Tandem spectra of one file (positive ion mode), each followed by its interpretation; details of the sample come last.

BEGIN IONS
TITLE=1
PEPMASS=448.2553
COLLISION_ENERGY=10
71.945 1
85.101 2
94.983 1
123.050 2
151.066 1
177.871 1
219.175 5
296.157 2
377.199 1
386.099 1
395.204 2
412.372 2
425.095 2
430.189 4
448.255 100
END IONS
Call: The ion is C21H38NO9+. This scan alone may not settle the call.

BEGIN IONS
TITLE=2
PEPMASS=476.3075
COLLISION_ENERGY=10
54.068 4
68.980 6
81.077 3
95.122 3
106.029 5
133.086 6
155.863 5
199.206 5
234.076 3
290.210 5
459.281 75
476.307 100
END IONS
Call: [M+NH4]+ of C20H42O11, probably decaethylene glycol, OCCOCCOCCOCCOCCOCCOCCOCCOCCOCCO. This scan alone may not settle the call.
Structure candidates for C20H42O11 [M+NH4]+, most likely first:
decaethylene glycol, OCCOCCOCCOCCOCCOCCOCCOCCOCCOCCO (0.77)
other (0.23)
Fragment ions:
m/z 133.086 C6H13O3+
m/z 199.206 C13H27O+
m/z 459.281 C20H43O11+ (loss of NH3)
m/z 476.307 C20H46NO11+ (precursor)

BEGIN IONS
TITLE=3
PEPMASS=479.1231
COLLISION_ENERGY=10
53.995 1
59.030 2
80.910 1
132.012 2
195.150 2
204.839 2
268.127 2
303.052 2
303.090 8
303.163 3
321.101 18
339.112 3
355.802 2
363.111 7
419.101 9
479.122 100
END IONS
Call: Losses from the precursor: C2H4O2 to 419.101, C6H8O6 to 303.090.

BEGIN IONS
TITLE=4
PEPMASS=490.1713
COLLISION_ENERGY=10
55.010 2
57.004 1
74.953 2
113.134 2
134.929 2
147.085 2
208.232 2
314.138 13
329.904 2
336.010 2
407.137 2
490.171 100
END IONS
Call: Formula candidates: C24H28NO10+ (29% of fragment height). Losses from the precursor: C6H8O6 to 314.138.

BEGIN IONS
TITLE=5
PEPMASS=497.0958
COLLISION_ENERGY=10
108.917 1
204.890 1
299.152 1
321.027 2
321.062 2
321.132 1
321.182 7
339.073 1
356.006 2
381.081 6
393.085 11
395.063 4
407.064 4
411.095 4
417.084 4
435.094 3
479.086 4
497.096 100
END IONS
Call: Losses from the precursor: H2O to 479.086, C3H2O3 to 411.095.

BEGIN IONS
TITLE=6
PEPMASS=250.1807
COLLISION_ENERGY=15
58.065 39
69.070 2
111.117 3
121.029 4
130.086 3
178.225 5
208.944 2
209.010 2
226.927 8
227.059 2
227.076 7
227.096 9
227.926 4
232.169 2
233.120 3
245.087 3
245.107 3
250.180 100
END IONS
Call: Tentatively N,O-Desmethyltramadol, CN(C)CC1CCCCC1(O)c1cccc(O)c1 (C15H23NO2, [M+H]+).
Structure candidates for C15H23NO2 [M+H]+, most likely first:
N,O-Desmethyltramadol, CN(C)CC1CCCCC1(O)c1cccc(O)c1 (0.55)
COc1cccc(C2(O)CCCC2CN(C)C)c1 (0.04)
other (0.41)
Fragment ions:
m/z 58.065 C3H8N+
m/z 69.070 C5H9+
m/z 111.117 C8H15+
m/z 121.029 C7H5O2+
m/z 130.086 C6H12NO2+
m/z 232.169 C15H22NO+ (loss of H2O)
m/z 250.180 C15H24NO2+ (precursor)

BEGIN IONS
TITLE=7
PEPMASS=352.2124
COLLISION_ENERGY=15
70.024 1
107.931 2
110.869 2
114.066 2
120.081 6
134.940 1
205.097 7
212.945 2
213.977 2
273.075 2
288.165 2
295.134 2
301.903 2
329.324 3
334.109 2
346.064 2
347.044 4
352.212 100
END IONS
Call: The ion is C19H30NO5+. This scan alone may not settle the call.

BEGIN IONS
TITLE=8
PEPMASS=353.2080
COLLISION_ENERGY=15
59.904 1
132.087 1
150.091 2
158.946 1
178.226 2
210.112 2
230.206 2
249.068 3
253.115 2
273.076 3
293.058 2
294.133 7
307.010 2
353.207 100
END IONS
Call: Ion formula probably C18H29N2O5+. This scan alone may not settle the call.

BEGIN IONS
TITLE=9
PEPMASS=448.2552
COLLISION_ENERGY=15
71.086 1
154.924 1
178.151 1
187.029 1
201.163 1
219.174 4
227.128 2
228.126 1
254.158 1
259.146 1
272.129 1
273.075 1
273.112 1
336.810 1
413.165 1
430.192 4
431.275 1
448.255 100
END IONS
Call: The ion is C21H38NO9+. This scan alone may not settle the call.

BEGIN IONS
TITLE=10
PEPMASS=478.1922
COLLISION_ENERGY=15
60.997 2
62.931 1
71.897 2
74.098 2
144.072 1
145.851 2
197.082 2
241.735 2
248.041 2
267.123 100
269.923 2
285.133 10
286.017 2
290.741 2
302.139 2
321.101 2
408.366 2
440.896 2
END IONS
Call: Ion C20H32NO12+, likely [M+NH4]+ of C20H28O12; structure open. This scan alone may not settle the call.
Fragment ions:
m/z 267.123 C14H19O5+
m/z 285.133 C14H21O6+

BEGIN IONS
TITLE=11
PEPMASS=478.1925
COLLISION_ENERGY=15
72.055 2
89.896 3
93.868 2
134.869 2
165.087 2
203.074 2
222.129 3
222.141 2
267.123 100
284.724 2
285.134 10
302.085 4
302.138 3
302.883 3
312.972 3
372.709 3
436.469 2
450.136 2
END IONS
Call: Ion C20H32NO12+, likely [M+NH4]+ of C20H28O12; structure open. This scan alone may not settle the call.
Fragment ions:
m/z 267.123 C14H19O5+
m/z 285.134 C14H21O6+

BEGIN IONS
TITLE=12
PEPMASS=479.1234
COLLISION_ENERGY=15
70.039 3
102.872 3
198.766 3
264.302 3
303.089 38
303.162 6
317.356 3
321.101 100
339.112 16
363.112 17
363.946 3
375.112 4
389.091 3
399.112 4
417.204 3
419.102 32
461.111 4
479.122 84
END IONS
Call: Formula candidates: C20H23N4O8S+ (70% of fragment height). Losses from the precursor: C2H4O2 to 419.102.

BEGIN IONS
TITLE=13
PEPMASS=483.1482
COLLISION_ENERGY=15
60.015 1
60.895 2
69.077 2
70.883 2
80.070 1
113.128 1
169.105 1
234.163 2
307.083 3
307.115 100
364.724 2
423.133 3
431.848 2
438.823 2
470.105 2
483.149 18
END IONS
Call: Ion formula probably C20H28NaO12+. This scan alone may not settle the call.
Fragment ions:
m/z 307.115 C14H20NaO6+
m/z 483.149 C20H28NaO12+ (precursor)

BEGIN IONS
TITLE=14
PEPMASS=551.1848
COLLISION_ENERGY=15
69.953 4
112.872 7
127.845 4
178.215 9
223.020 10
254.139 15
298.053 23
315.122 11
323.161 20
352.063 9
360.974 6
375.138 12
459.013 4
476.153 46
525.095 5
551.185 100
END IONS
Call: Formula candidates: C23H32N2NaO12+ (67% of fragment height). Losses from the precursor: C2H5NO2 to 476.153.

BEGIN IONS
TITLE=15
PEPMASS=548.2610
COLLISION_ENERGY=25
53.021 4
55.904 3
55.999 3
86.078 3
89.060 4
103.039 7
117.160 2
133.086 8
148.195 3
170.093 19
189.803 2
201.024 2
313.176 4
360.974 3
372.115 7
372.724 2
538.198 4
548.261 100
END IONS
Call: Fragments with one fitting formula: 170.093 C7H12N3O2+, 133.086 C6H13O3+, 103.039 C4H7O3+, 89.060 C4H9O2+. Commonly read as 133.086 (polyethylene glycol unit), 89.060 (polyethylene glycol unit), though other structures fit.

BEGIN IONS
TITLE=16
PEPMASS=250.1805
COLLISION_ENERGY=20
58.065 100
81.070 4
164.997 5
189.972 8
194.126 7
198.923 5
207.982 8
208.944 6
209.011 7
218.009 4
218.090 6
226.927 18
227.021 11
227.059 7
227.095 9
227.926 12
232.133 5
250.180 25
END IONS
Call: Tentatively N,O-Desmethyltramadol, CN(C)CC1CCCCC1(O)c1cccc(O)c1 (C15H23NO2, [M+H]+).
Structure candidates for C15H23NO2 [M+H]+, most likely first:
N,O-Desmethyltramadol, CN(C)CC1CCCCC1(O)c1cccc(O)c1 (0.68)
other (0.32)
Fragment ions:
m/z 58.065 C3H8N+
m/z 81.070 C6H9+
m/z 250.180 C15H24NO2+ (precursor)

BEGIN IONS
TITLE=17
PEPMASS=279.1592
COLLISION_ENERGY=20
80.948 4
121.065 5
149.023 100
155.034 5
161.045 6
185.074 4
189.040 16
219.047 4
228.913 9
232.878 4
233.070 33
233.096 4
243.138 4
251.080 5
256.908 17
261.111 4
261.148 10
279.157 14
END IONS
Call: Ion C16H23O4+, likely [M+H]+ of C16H22O4; structure open. Likely class: Benzene and substituted derivatives.
Structure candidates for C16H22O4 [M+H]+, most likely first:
O=C1CCC2(CC1)OOC1(O2)C2CC3CC(C2)CC1C3 (0.19)
Dibutyl phthalate, CCCCOC(=O)c1ccccc1C(=O)OCCCC (0.05)
other (0.76)
Fragment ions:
m/z 121.065 C8H9O+
m/z 149.023 C8H5O3+
m/z 155.034 C7H7O4+
m/z 243.138 C16H19O2+ (loss of 2 H2O)
m/z 261.148 C16H21O3+ (loss of H2O)
m/z 279.157 C16H23O4+ (precursor)

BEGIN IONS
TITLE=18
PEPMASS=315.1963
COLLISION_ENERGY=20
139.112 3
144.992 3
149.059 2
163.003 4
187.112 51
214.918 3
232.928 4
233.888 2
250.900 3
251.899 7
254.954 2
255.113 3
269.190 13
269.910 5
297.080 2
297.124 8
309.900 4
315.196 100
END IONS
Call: [M+H]+ of C20H26O3; a weak lead is CC(C)c1ccc2c(c1)C(=O)CC1C(C)(C(=O)O)CCCC21C or something close to it.
Structure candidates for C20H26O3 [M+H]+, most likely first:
CC(C)c1ccc2c(c1)C(=O)CC1C(C)(C(=O)O)CCCC21C (0.35)
C=CCOc1ccc2c(c1)C1(C)CCCC(C)(C(=O)O)C1CC2 (0.03)
other (0.62)
Fragment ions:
m/z 139.112 C9H15O+
m/z 187.112 C13H15O+
m/z 269.190 C19H25O+ (loss of CH2O2)
m/z 315.196 C20H27O3+ (precursor)

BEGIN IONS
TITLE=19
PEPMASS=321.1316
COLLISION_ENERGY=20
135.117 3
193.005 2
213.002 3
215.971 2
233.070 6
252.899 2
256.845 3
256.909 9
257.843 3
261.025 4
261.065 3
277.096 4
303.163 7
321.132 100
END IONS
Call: The ion is C12H26KO7+. This ion alone may not settle the call.

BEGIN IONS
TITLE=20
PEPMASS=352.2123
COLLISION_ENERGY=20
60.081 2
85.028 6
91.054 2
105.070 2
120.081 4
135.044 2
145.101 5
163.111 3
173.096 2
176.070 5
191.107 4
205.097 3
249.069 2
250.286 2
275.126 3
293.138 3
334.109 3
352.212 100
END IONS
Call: Ion C19H30NO5+, likely [M+H]+ of C19H29NO5; structure open.
Fragment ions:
m/z 60.081 C3H10N+
m/z 85.028 C4H5O2+
m/z 91.054 C7H7+
m/z 105.070 C8H9+
m/z 120.081 C8H10N+
m/z 135.044 C8H7O2+
m/z 145.101 C11H13+
m/z 163.111 C11H15O+
m/z 173.096 C12H13O+
m/z 176.070 C10H10NO2+
m/z 191.107 C12H15O2+
m/z 293.138 C16H21O5+ (loss of C3H9N)
m/z 352.212 C19H30NO5+ (precursor)

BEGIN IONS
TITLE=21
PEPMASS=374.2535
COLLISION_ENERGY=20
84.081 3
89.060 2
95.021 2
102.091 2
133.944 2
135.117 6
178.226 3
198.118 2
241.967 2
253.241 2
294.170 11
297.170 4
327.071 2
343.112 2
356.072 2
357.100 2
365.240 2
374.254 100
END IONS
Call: Ion C19H36NO6+, likely [M+H]+ of C19H35NO6; structure open. This scan alone may not settle the call.
Fragment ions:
m/z 84.081 C5H10N+
m/z 89.060 C4H9O2+
m/z 102.091 C5H12NO+
m/z 135.117 C10H15+
m/z 294.170 C16H24NO4+ (loss of C3H12O2)
m/z 297.170 C16H25O5+ (loss of C3H11NO)
m/z 374.254 C19H36NO6+ (precursor)

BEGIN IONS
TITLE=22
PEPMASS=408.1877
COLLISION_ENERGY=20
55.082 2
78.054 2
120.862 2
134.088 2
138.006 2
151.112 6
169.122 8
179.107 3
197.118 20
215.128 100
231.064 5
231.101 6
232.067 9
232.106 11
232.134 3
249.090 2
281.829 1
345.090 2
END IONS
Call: Ion C17H30NO10+, likely [M+NH4]+ of C17H26O10; structure open.
Fragment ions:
m/z 151.112 C10H15O+
m/z 169.122 C10H17O2+
m/z 197.118 C11H17O3+
m/z 215.128 C11H19O4+
m/z 231.101 C14H15O3+
m/z 232.067 C5H14NO9+

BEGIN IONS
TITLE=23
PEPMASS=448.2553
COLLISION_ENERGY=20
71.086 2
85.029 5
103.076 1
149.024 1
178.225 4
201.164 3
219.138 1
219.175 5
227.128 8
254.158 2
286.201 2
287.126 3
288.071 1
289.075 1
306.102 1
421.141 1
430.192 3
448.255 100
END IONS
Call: The ion is C21H38NO9+. This scan alone may not settle the call.
Fragment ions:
m/z 71.086 C5H11+
m/z 85.029 C4H5O2+
m/z 103.076 C5H11O2+
m/z 149.024 C8H5O3+
m/z 201.164 C15H21+
m/z 219.138 C14H19O2+
m/z 219.175 C15H23O+
m/z 227.128 C12H19O4+
m/z 286.201 C15H28NO4+
m/z 448.255 C21H38NO9+ (precursor)

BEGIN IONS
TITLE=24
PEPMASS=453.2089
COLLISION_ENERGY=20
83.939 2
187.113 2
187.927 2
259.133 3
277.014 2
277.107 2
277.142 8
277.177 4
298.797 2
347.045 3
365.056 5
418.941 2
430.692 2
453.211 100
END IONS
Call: Ion formula probably C21H34NaO9+. This scan alone may not settle the call.

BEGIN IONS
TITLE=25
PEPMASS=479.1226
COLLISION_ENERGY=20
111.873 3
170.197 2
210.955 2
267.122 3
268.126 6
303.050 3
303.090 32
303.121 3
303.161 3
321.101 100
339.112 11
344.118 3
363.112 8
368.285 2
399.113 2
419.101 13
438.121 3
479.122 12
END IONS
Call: Losses from the precursor: C2H4O2 to 419.101, C6H8O6 to 303.090.

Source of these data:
Organism listed for the study: Homo sapiens
Study: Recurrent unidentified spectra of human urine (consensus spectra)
